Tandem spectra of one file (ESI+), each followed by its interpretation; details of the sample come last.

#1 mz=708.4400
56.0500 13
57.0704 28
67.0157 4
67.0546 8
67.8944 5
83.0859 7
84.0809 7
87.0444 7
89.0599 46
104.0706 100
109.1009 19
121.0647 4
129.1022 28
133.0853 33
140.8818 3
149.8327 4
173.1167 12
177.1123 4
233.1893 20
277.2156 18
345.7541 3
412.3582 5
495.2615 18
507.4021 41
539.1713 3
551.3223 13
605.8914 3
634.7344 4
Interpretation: Small ions: 129.1022 C6H13N2O+, 109.1009 C8H13+, 104.0706 C4H10NO2+, 89.0599 C4H9O2+, 87.0444 C4H7O2+, 84.0809 C5H10N+, 83.0859 C6H11+, 67.0546 C5H7+, 57.0704 C4H9+, 56.0500 C3H6N+. Often a marker: 89.0599 (polyethylene glycol unit); isomers are possible. Observed at 20.1 min.

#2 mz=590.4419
69.0702 3
83.0860 4 C6H11+
97.1013 4
124.0059 4 C2H6NO3S+
150.0215 11 C4H8NO3S+
236.2364 9 C16H30N+
250.2520 67 C17H32N+
318.2085 16 C16H32NO3S+
332.2240 100 C17H34NO3S+
Interpretation: [M+H]+ of C32H63NO6S; a weak lead is CC(C)CCCCCCCCCC=CC(O)C(CS(=O)(=O)O)NC(=O)C(O)CCCCCCCCCCC(C)C or something close to it. Confidence 0.52. Observed at 20.0 min.
Ranked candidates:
CC(C)CCCCCCCCCC=CC(O)C(CS(=O)(=O)O)NC(=O)C(O)CCCCCCCCCCC(C)C as [M+H]+: 0.34
CCCCCCCCCCCCC=CC(O)C(CS(=O)(=O)O)NC(=O)C(O)CCCCCCCCCCCCC as [M+H]+: 0.10
RIF-1, CC(C)CCCCCCCCCCC(O)C(=O)NC(CS(=O)(=O)O)C(O)CC(O)CCCCCCCCCC(C)C as [M+H-H2O]+: 0.03
other: 0.53

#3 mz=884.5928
73.0653 5 C4H9O+
87.0445 33 C4H7O2+
89.0602 100 C4H9O2+
121.0648 13 C8H9O+
131.0703 10 C6H11O3+
133.0859 60 C6H13O3+
147.0808 11 C10H11O+
149.0962 5 C10H13O+
165.0908 9 C10H13O2+
177.1123 8 C8H17O4+
233.1898 37 C16H25O+
259.2053 5 C18H27O+
277.2160 33 C18H29O2+
Interpretation: Tentatively CC(C)(C)CC(C)(C)c1ccc(OCCOCCOCCOCCOCCOCCOCCOCCOCCOCCOCCOCCOCCOCCOCCO)cc1 (C44H82O16, [M+NH4]+). Confidence 0.56. Observed at 19.6 min.
Ranked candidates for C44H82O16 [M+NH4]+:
CC(C)(C)CC(C)(C)c1ccc(OCCOCCOCCOCCOCCOCCOCCOCCOCCOCCOCCOCCOCCOCCOCCO)cc1: 0.56
other: 0.44

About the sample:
Organism: Olleya algicola
Instrument: Q Exactive Plus
Preparation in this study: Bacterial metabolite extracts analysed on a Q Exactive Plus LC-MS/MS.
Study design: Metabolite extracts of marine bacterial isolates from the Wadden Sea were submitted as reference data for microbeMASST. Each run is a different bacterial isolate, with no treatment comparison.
Material: bacterial metabolite extract
Setting: Wadden Sea isolate
Project: microbeMASST submission MPI Bremen
Keywords: Bacteria, Metabolite extract
